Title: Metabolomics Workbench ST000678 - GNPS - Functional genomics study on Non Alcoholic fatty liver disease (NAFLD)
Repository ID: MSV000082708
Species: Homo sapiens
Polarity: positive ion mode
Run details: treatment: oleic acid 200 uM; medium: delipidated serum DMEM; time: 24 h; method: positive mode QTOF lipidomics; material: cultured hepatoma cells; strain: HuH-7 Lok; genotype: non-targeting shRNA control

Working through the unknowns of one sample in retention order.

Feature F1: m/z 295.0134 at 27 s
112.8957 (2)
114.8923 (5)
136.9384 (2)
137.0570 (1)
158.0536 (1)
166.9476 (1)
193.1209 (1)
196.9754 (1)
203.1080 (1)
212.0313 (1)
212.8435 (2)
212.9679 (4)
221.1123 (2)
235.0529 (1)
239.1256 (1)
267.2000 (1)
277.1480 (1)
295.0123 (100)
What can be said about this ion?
Likely inorganic or metal-containing ion. A better scan would help confirm this.

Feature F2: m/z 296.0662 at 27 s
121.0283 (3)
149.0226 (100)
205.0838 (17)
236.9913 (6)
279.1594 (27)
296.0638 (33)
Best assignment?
Ion formula probably C8H20KNO6P+. Another ion of the same compound would help confirm this.

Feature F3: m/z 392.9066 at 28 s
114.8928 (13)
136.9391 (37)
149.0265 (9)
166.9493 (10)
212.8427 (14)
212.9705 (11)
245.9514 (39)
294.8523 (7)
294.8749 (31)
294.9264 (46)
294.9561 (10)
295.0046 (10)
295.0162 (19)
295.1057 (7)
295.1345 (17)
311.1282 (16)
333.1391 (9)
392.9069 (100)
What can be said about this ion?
Likely inorganic or metal-containing ion. A better scan would help confirm this.

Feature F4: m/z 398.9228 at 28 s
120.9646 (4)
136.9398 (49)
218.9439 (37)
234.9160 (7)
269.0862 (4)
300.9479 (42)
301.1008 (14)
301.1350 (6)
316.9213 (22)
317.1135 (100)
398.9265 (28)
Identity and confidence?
Likely inorganic or metal-containing ion.

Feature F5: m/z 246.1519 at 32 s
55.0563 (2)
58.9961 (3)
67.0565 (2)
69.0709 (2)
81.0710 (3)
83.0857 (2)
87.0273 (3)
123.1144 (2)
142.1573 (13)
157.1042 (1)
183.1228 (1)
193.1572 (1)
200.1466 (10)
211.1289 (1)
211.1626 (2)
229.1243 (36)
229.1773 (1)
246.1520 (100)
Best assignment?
[M+H]+ of C12H23NO2S; best candidate, uncertain: 2-octyl-1,3-thiazolidine-4-carboxylic acid, CCCCCCCCC1NC(C(=O)O)CS1. A better scan would help confirm this.
Peaks: 246.1520: C12H24NO2S+ (precursor); 229.1243: C12H21O2S+; 200.1466: C11H22NS+; 87.0273: C4H7S+; 83.0857: C6H11+; 69.0709: C5H9+
Candidates for C12H23NO2S [M+H]+, with the chance of each: 2-octyl-1,3-thiazolidine-4-carboxylic acid, CCCCCCCCC1NC(C(=O)O)CS1, p=0.61; none of these, p=0.39

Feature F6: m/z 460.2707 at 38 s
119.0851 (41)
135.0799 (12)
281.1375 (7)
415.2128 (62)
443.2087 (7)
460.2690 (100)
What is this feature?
Ion formula probably C26H38NO6+.
Peaks: 460.2690: C26H38NO6+ (precursor); 415.2128: C24H31O6+; 281.1375: C15H21O5+; 135.0799: C9H11O+; 119.0851: C9H11+

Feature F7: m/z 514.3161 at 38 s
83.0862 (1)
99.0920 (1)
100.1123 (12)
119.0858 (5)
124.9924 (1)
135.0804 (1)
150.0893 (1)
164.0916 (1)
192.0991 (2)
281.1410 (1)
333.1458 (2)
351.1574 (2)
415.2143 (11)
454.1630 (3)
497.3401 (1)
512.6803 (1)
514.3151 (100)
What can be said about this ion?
Low-mass fragments fit 119.0858 C9H11+, 100.1123 C6H14N+, 99.0920 C5H11N2+, 83.0862 C6H11+.

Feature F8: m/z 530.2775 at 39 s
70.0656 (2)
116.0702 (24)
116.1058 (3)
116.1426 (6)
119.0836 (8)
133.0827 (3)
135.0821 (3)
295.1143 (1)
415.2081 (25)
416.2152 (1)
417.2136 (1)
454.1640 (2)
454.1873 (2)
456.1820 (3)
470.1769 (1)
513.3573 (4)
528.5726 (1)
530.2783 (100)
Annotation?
Low-mass fragments fit 116.1426 C7H18N+, 116.0702 C5H10NO2+, 70.0656 C4H8N+.
